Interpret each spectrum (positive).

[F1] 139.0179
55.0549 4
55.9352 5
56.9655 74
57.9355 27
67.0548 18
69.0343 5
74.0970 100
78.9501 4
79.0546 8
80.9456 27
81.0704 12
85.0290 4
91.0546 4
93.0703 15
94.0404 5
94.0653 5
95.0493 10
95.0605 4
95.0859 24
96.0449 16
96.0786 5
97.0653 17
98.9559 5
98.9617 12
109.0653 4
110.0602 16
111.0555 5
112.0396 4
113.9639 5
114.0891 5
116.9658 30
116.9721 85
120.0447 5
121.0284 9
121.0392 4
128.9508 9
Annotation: Likely inorganic or metal-containing ion. This scan alone may not settle the call. Confidence 0.78. Retention time: 2.4 min.

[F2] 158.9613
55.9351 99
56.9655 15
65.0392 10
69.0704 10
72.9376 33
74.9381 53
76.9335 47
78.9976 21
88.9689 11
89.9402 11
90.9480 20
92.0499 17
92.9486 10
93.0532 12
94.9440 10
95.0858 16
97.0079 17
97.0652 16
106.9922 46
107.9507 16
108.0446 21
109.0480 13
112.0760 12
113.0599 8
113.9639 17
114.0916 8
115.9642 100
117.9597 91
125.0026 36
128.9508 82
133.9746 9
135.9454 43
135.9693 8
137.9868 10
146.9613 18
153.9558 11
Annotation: Likely inorganic or metal-containing ion. Confidence 0.80. Retention time: 2.5 min.

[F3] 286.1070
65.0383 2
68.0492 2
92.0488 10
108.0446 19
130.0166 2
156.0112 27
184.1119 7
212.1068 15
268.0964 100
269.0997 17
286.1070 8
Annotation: Tentatively Coumarin 343, O=C(O)c1cc2cc3c4c(c2oc1=O)CCCN4CCC3 (C16H15NO4, [M+H]+). Class: Coumarins and derivatives. Confidence 0.70. Retention time: 2.7 min.
Chance of each structure for C16H15NO4 [M+H]+: Coumarin 343, O=C(O)c1cc2cc3c4c(c2oc1=O)CCCN4CCC3: 0.70; O=C(O)c1cc2c3c4c(cc2oc1=O)CCCN4CCC3: 0.03; none of these: 0.27
Fragment ions: 92.0488 = C6H6N+; 108.0446 = C6H6NO+; 184.1119 = C13H14N+; 212.1068 = C14H14NO+ loss of C2H2O3; 268.0964 = C16H14NO3+ loss of H2O; 286.1070 = precursor

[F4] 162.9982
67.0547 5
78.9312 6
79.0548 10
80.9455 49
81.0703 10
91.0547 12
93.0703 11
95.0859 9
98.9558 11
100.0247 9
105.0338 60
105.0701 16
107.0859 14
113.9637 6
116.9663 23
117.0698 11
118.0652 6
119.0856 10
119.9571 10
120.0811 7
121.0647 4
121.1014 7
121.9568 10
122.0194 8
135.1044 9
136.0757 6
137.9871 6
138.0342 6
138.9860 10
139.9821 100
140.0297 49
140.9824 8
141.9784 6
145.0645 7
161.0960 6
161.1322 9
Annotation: Likely inorganic or metal-containing ion. Confidence 0.80. Retention time: 2.6 min.

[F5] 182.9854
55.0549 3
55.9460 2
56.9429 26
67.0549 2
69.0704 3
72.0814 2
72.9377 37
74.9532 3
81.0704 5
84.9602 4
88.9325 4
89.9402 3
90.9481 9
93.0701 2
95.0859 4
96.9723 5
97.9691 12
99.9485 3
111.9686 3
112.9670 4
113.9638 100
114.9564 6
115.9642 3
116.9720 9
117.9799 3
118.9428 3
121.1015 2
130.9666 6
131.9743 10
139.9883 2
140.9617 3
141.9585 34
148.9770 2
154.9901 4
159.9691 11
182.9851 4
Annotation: Likely inorganic or metal-containing ion. Confidence 0.80. Retention time: 2.5 min.

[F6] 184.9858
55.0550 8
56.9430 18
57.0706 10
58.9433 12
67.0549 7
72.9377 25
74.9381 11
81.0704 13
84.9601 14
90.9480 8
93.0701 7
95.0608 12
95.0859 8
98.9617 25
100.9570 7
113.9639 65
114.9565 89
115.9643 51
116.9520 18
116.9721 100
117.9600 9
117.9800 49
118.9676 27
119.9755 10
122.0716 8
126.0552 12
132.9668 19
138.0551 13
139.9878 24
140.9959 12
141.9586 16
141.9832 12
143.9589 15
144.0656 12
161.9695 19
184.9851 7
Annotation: Likely inorganic or metal-containing ion. Confidence 0.80. Retention time: 2.7 min.

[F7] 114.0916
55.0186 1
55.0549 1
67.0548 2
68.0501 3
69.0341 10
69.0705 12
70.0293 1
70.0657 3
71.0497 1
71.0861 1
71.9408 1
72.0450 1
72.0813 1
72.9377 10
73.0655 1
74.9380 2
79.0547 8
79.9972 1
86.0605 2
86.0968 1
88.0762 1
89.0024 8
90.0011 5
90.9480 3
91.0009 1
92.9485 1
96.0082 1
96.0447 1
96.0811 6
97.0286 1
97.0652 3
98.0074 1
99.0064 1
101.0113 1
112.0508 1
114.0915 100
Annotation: Likely formula C6H11NO ([M+H]+, ion C6H12NO+). Confidence 0.72. Retention time: 2.5 min.
Chance of each structure: Caprolactam, OC1=NCCCCC1 as [M+H]+: 0.39; Aminocaproic acid, NCCCCCC(=O)O as [M+H-H2O]+: 0.15; none of these: 0.46
Fragment ions: 55.0186 = C3H3O+ loss of C3H9N; 55.0549 = C4H7+ loss of C2H5NO; 67.0548 = C5H7+ loss of CH5NO; 68.0501 = C4H6N+ loss of C2H6O; 69.0341 = C4H5O+ loss of C2H7N; 69.0705 = C5H9+ loss of CH3NO; 70.0293 = C3H4NO+ loss of C3H8; 70.0657 = C4H8N+ loss of C2H4O; 71.0497 = C4H7O+ loss of C2H5N; 71.0861 = C5H11+ loss of HNCO; 72.0450 = C3H6NO+ loss of C3H6; 72.0813 = C4H10N+ loss of C2H2O; 73.0655 = C4H9O+ loss of C2H3N; 79.0547 = C6H7+ loss of H2O + NH3; 86.0605 = C4H8NO+ loss of C2H4; 86.0968 = C5H12N+ loss of CO; 88.0762 = C4H10NO+ loss of C2H2; 96.0811 = C6H10N+ loss of H2O; 97.0652 = C6H9O+ loss of NH3; 114.0915 = precursor

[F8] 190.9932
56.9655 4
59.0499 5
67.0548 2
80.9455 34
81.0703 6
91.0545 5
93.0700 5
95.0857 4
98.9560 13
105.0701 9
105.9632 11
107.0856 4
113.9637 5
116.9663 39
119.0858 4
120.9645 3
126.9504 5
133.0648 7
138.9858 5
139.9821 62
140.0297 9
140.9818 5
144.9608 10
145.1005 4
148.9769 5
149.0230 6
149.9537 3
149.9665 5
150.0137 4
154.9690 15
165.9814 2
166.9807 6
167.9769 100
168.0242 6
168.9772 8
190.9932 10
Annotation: Likely inorganic or metal-containing ion. Confidence 0.80. Retention time: 2.5 min.

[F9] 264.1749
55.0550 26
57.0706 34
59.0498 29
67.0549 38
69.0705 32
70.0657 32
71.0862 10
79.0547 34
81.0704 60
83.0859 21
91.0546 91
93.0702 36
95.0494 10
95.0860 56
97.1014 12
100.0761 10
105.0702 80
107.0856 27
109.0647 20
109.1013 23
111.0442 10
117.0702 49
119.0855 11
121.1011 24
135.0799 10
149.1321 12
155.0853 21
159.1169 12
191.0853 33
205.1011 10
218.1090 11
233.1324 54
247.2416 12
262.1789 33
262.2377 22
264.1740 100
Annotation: [M+H]+ of C19H21N; probably Nortriptyline, CNCCC=C1c2ccccc2CCc2ccccc21 or a near isomer. Confidence 0.73. Retention time: 2.7 min.
Chance of each structure for C19H21N [M+H]+: Nortriptyline, CNCCC=C1c2ccccc2CCc2ccccc21: 0.21; CC=C1c2ccccc2CC(NC)Cc2ccccc21: 0.04; none of these: 0.75
Fragment ions: 55.0550 = C4H7+; 57.0706 = C4H9+; 67.0549 = C5H7+; 69.0705 = C5H9+; 70.0657 = C4H8N+; 71.0862 = C5H11+; 79.0547 = C6H7+; 81.0704 = C6H9+; 83.0859 = C6H11+; 91.0546 = C7H7+; 93.0702 = C7H9+; 95.0860 = C7H11+; 97.1014 = C7H13+; 105.0702 = C8H9+; 107.0856 = C8H11+; 109.1013 = C8H13+; 117.0702 = C9H9+; 119.0855 = C9H11+; 121.1011 = C9H13+; 149.1321 = C11H17+; 155.0853 = C12H11+; 159.1169 = C12H15+; 191.0853 = C15H11+ loss of C4H11N; 205.1011 = C16H13+ loss of C3H9N; 218.1090 = C17H14+•; 233.1324 = C18H17+ loss of CH5N; 264.1740 = precursor

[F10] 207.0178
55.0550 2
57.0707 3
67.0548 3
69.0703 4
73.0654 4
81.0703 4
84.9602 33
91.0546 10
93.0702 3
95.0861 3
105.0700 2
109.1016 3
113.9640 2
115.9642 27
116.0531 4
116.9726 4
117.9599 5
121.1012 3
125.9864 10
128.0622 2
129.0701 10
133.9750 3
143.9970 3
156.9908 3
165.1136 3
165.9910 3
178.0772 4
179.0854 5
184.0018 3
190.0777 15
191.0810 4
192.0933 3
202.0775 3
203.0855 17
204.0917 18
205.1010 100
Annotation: Likely inorganic or metal-containing ion. This scan alone may not settle the call. Confidence 0.78. Retention time: 2.7 min.

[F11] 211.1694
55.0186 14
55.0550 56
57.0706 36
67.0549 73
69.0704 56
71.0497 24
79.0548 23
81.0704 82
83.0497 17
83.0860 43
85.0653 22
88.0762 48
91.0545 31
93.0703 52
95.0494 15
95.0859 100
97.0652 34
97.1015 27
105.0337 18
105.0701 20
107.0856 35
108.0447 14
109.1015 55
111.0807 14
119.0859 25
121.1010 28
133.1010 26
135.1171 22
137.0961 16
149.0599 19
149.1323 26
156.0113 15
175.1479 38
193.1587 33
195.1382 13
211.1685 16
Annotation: Mass differences fit H2O to 193.1587, 2 H2O to 175.1479. Low-mass fragments fit 149.1323 C11H17+, 137.0961 C9H13O+, 135.1171 C10H15+, 121.1010 C9H13+, 111.0807 C7H11O+, 109.1015 C8H13+, 107.0856 C8H11+, 97.1015 C7H13+, 97.0652 C6H9O+, 95.0859 C7H11+, 95.0494 C6H7O+, 93.0703 C7H9+, 85.0653 C5H9O+, 83.0860 C6H11+, 83.0497 C5H7O+, 81.0704 C6H9+, 79.0548 C6H7+, 71.0497 C4H7O+, 69.0704 C5H9+. Retention time: 2.6 min.

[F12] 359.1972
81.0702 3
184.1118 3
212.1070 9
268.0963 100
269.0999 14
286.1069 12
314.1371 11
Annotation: Ion formula C20H27N2O4+; adduct and structure open. Much of the strong signal is not assigned to this ion. Retention time: 2.7 min.

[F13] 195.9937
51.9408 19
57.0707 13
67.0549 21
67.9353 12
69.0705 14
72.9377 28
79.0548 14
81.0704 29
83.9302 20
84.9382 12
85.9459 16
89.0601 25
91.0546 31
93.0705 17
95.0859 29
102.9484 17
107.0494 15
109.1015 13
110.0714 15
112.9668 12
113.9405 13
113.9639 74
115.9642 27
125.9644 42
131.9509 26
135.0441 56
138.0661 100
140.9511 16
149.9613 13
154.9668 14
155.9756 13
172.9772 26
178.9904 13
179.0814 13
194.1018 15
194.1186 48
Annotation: Likely inorganic or metal-containing ion. Confidence 0.80. Retention time: 2.6 min.

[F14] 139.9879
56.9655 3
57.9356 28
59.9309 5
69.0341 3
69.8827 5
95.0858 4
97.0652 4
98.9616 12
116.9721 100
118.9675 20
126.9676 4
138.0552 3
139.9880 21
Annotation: Likely inorganic or metal-containing ion. Confidence 0.80. Retention time: 2.7 min.

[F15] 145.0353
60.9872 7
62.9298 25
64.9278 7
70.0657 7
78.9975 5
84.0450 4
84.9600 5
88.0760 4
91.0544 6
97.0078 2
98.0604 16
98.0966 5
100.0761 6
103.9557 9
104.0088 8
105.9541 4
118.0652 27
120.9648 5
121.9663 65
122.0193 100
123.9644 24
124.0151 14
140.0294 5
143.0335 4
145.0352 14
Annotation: No annotation. Retention time: 2.6 min.

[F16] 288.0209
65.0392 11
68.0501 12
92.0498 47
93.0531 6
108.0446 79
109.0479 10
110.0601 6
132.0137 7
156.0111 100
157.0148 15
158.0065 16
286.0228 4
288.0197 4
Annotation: Tentatively Cc1onc(NS(=O)(=O)c2ccc(N)cc2)c1Cl (C10H10ClN3O3S, [M+H]+). Confidence 0.67. Retention time: 2.5 min.
Chance of each structure for C10H10ClN3O3S [M+H]+: Cc1onc(NS(=O)(=O)c2ccc(N)cc2)c1Cl: 0.67; none of these: 0.33
Fragment ions: 65.0392 = C5H5+; 68.0501 = C4H6N+; 92.0498 = C6H6N+; 108.0446 = C6H6NO+; 110.0601 = C6H8NO+; 156.0111 = C6H6NO2S+; 288.0197 = precursor

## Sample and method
Organism or sample type: Mus musculus
Mass spectrometer: Q Exactive
Method: C8 column, positive mode, Q Exactive
Run type: standard
Title: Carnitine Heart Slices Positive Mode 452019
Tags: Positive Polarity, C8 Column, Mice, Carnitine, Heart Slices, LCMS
